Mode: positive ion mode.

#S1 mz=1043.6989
top: 184.0731 [C5H15NO4P+], 522.3547
high: 104.1067 [C5H14NO+], 504.3446
mid: 523.3580
Assignment: The ion is C52H105N2O14P2+. Class: Glycerophospholipids. (p = 0.99). Elutes at 7.7 min.

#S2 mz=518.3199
top: 146.9816 [C2H5NaO4P+], 313.2733 [C19H37O3+], 459.2476 [C21H41NaO7P+]
high: 518.3210 [precursor]
Assignment: Tentatively the lipid LPC 16:0 (C24H50NO7P, [M+Na]+). (p = 0.64). Elutes at 7.1 min.

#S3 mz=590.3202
top: 531.2474 [C27H41NaO7P+]
high: 104.1067 [C5H14NO+], 146.9816 [C2H5NaO4P+]
mid: 385.2729, 407.2551
Assignment: Tentatively the lipid LPC 22:6 (C30H50NO7P, [M+Na]+). (p = 0.64). Elutes at 6.4 min.

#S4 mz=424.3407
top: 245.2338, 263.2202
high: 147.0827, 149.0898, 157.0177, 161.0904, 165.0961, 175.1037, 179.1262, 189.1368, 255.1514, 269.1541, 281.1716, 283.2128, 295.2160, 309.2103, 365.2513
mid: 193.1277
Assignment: Best ion formula, uncertain: C25H46NO4+. Elutes at 6.5 min.

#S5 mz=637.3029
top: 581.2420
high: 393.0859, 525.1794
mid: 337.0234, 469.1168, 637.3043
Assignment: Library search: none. Tentative formulas, best first: C29H49O15+ 0.66. The first would be C29H48O15 as [M+H]+. Under C29H49O15+: main product ions: 581.2420 C25H41O15+, 525.1794 C21H33O15+, 469.1168 C17H25O15+, 393.0859 C11H21O15+, 337.0234 C7H13O15+. Mass differences fit C4H8 to 581.2420. Elutes at 7.7 min.

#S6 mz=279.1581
top: 149.0231 [C8H5O3+]
mid: 95.0851 [C7H11+], 109.1008 [C8H13+], 123.1169 [C9H15+], 137.1324 [C10H17+]
Assignment: Tentatively Dibutyl phthalate, CCCCOC(=O)c1ccccc1C(=O)OCCCC or a related isomer (C16H22O4, [M+H]+). Class: Benzene and substituted derivatives. (p = 0.50). Elutes at 6.1 min.
Ranked candidates for C16H22O4 [M+H]+: Dibutyl phthalate, CCCCOC(=O)c1ccccc1C(=O)OCCCC (0.50); Diisobutyl phthalate, CC(C)COC(=O)c1ccccc1C(=O)OCC(C)C (0.07); MEHP, CCCCC(CC)COC(=O)c1ccccc1C(=O)O (0.05); something else (0.38)

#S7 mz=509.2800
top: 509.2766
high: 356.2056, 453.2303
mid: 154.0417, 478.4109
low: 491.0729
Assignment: Best ion formula, uncertain: C29H43NaO4P+. This ion alone may not settle the call. Elutes at 6.0 min.

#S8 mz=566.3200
top: 146.9816 [C2H5NaO4P+], 507.2474 [C25H41NaO7P+]
high: 361.2735 [C23H37O3+], 383.2553, 566.3211 [precursor]
Assignment: Likely the lipid LPC 20:4 (C28H50NO7P, [M+Na]+). (p = 0.85). Elutes at 6.5 min.

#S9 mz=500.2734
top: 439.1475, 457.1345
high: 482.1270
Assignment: Best ion formula, uncertain: C28H34N7O2+. Much of the strong signal is not assigned to this ion. Elutes at 7.1 min.

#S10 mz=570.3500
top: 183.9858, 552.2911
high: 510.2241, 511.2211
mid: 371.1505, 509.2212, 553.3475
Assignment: Best ion formula, uncertain: C30H53NO7P+. A better scan would help confirm this. Much of the strong signal is not assigned to this ion. Elutes at 7.1 min.

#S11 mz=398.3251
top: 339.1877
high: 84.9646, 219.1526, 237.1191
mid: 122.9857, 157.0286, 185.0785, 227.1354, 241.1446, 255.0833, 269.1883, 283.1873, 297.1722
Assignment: Best ion formula, uncertain: C23H44NO4+. A better scan would help confirm this. Much of the strong signal is not assigned to this ion. Elutes at 6.3 min.

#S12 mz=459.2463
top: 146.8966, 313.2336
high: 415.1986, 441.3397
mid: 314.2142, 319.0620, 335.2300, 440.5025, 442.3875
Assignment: Best ion formula, uncertain: C21H41NaO7P+. A better scan would help confirm this. Elutes at 7.6 min.

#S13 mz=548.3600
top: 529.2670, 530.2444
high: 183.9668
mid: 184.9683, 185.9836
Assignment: Best ion formula, uncertain: C28H53NO7P+. What was isolated is the M+2 isotope of that ion. Elutes at 7.2 min.

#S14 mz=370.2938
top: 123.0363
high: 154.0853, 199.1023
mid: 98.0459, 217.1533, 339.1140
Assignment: Best ion formula, uncertain: C21H40NO4+. Much of the strong signal is not assigned to this ion. Elutes at 6.6 min.

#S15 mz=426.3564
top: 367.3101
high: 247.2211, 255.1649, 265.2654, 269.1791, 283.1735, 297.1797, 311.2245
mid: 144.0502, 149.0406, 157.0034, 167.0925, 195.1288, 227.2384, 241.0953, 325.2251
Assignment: Best ion formula, uncertain: C25H48NO4+. A better scan would help confirm this. Elutes at 7.4 min.

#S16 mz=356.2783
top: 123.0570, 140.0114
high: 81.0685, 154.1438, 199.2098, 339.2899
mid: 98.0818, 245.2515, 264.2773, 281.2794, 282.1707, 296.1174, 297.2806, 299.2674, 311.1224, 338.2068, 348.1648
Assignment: Best ion formula, uncertain: C20H38NO4+. A better scan would help confirm this. Much of the strong signal is not assigned to this ion. Elutes at 6.1 min.

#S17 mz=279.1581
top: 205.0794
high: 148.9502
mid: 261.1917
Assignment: The ion is C16H23O4+. A better scan would help confirm this. Much of the strong signal is not assigned to this ion. Elutes at 7.3 min.

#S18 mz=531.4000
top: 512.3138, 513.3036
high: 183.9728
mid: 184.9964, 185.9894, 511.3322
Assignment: Best ion formula, uncertain: C33H55O5+. A better scan would help confirm this. Much of the strong signal is not assigned to this ion. Elutes at 7.6 min.

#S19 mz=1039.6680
top: 104.1068 [C5H14NO+], 184.0733 [C5H15NO4P+], 520.3393
high: 502.3290
Assignment: Best ion formula, uncertain: C52H101N2O14P2+. Class: Glycerophospholipids. (p = 0.84). Elutes at 6.9 min.

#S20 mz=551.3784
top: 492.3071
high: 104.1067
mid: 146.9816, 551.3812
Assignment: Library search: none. No confident formula. Mass differences fit C3H9N to 492.3071. Low-mass fragments fit 104.1067 C5H14NO+. Elutes at 7.6 min.

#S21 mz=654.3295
top: 581.2422 [C29H43O8P2+]
high: 525.1765 [C25H35O8P2+], 598.2714 [C29H46NO8P2+], 637.3050 [C33H51O8P2+], 654.3329 [precursor]
mid: 100.0209, 184.0732 [C5H15NO4P+], 213.2112, 354.1868, 369.1814 [C19H30O5P+], 393.0803, 469.0874, 523.3638, 584.5294
Assignment: Best ion formula, uncertain: C33H54NO8P2+. (p = 0.58). Elutes at 7.7 min.
Ranked candidates for C33H50O8P2 [M+NH4]+: CC(C)(C)c1ccc(OP2(=O)OCC3(CO2)COP(=O)(Oc2ccc(C(C)(C)C)cc2C(C)(C)C)OC3)c(C(C)(C)C)c1 (0.33); something else (0.67)

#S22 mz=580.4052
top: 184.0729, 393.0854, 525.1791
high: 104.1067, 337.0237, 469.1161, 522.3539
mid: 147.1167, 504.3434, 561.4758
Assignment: Best ion formula, uncertain: C28H59N3O7P+. A better scan would help confirm this. Much of the strong signal is not assigned to this ion. Elutes at 7.7 min.

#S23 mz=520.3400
top: 184.0732 [C5H15NO4P+]
high: 104.1068 [C5H14NO+], 520.3386 [precursor]
mid: 146.9817, 461.2542, 502.3287 [C26H49NO6P+]
Assignment: Ion C26H51NO7P+, likely [M+H]+ of C26H50NO7P; structure open. Class: Glycerophospholipids. (p = 0.95). Elutes at 7.1 min.

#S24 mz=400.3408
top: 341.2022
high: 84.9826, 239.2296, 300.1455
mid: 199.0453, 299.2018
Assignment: Best ion formula, uncertain: C23H46NO4+. Much of the strong signal is not assigned to this ion. Elutes at 7.3 min.

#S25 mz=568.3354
top: 509.2633 [C25H43NaO7P+]
high: 104.1067 [C5H14NO+]
mid: 146.9816 [C2H5NaO4P+], 184.0731, 363.2888 [C23H39O3+], 568.3378 [precursor]
Assignment: Ion C28H52NNaO7P+, likely [M+Na]+ of C28H52NO7P; structure open. Class: Glycerophospholipids. (p = 0.93). Elutes at 7.3 min.

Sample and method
Species: Homo sapiens
MS platform: LTQ Velos ETD
Sample: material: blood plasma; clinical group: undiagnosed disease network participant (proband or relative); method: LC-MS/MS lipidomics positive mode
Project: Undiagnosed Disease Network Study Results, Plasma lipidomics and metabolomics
